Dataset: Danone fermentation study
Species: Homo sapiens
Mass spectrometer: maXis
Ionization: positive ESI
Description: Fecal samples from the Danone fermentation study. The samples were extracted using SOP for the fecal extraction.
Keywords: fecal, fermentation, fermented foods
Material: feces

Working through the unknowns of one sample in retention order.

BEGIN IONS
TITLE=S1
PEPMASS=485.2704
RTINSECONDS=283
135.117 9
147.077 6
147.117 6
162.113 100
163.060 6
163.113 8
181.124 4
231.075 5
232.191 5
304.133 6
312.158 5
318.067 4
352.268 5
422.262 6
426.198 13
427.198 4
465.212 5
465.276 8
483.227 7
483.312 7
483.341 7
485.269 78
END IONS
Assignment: Precursor loses C3H9N to 426.198. Low-mass fragments fit 163.060 C6H11O5+, 162.113 C7H16NO3+, 147.117 C11H15+, 147.077 C5H11N2O3+, 135.117 C10H15+.

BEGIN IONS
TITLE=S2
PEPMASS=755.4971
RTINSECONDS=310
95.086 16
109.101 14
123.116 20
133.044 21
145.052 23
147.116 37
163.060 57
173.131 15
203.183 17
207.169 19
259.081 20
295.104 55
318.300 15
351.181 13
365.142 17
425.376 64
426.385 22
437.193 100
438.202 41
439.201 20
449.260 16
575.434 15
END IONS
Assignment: Precursor loses C6H12O6 to 575.434. Low-mass fragments fit 163.060 C6H11O5+, 147.116 C11H15+, 123.116 C9H15+, 109.101 C8H13+. Possible markers: 163.060 (hexose oxonium).

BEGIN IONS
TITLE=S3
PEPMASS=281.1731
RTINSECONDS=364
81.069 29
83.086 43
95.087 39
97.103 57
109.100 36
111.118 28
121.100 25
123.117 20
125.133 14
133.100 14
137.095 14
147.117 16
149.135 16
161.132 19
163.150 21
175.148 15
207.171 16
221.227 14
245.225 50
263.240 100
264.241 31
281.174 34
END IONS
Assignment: Composition C14H26NaO4+; not identified further. This ion alone may not settle the call.

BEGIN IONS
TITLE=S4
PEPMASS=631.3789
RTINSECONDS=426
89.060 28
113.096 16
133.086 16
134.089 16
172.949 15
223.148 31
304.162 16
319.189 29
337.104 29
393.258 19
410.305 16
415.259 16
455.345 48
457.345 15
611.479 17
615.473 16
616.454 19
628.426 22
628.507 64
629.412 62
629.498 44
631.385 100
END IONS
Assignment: Precursor loses C6H8O6 to 455.345. Low-mass fragments fit 133.086 C6H13O3+, 113.096 C7H13O+, 89.060 C4H9O2+. Possible markers: 133.086 (polyethylene glycol unit), 89.060 (polyethylene glycol unit).

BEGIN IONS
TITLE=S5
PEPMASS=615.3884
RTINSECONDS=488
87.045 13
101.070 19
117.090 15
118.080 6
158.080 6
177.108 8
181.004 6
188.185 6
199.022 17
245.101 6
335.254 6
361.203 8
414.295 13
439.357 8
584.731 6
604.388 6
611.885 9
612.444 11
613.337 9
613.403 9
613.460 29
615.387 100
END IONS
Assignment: Precursor loses C6H8O6 to 439.357.

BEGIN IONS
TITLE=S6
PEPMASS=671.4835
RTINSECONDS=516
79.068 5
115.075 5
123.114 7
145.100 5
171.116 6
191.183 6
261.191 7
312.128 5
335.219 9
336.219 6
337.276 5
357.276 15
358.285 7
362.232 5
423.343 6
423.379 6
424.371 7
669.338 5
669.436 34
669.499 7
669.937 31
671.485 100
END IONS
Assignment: Low-mass fragments fit 171.116 C13H15+, 115.075 C6H11O2+.

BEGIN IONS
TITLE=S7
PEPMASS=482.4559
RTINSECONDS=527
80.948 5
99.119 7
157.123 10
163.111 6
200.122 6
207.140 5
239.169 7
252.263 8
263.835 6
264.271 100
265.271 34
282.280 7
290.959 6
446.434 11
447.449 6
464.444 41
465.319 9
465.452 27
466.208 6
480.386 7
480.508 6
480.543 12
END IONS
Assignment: Precursor loses 2 H2O to 446.434. Low-mass fragments fit 157.123 C9H17O2+.
